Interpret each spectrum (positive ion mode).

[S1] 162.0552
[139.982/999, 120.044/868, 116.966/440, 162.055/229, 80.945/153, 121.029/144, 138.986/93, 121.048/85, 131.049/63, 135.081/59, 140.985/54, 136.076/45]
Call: Composition C9H8NO2+; not identified further. Much of the strong signal is not assigned to this ion. Retention time: 114 s.

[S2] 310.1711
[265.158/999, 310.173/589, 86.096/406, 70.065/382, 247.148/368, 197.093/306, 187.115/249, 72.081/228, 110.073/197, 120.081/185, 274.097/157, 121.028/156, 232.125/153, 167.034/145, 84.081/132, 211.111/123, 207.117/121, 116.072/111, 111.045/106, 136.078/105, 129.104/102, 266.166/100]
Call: Composition C13H25N3NaO4+; not identified further. A better scan would help confirm this. Retention time: 113 s.

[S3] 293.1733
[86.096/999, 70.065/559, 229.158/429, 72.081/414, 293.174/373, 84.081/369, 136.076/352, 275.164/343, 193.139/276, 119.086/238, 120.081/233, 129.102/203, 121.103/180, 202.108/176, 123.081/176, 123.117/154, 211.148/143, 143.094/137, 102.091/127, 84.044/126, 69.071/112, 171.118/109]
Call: Precursor loses H2O to 275.164, CH2O2 + H2O to 229.158. Small ions: 123.117 C9H15+, 120.081 C8H10N+, 119.086 C9H11+, 86.096 C5H12N+, 84.081 C5H10N+, 84.044 C4H6NO+, 72.081 C4H10N+, 70.065 C4H8N+, 69.071 C5H9+. Commonly read as 120.081 (phenylalanine immonium), 86.096 (leucine or isoleucine immonium), 84.081 (lysine or pipecolate immonium), though other structures fit. No confident formula. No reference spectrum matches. Retention time: 113 s.

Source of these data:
Sample origin: Mus musculus
Acquired on: Q-Exactive
Preparation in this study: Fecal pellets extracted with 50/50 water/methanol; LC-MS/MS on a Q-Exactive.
Medium: high-fat diet
Material: feces
Genotype: LDLR knockout
Latitude and longitude as deposited: 32.84 N, 117.26 W
Cage: 5
Time: collection 7
Extract: 50/50 water/methanol
Treatment: intermittent hypoxia (IHH)
Setting: In chamber
Dose: 6 weeks
Project: Mouse Fecal Metabolites
Keywords: Mouse, Fecal, Feces
Accession: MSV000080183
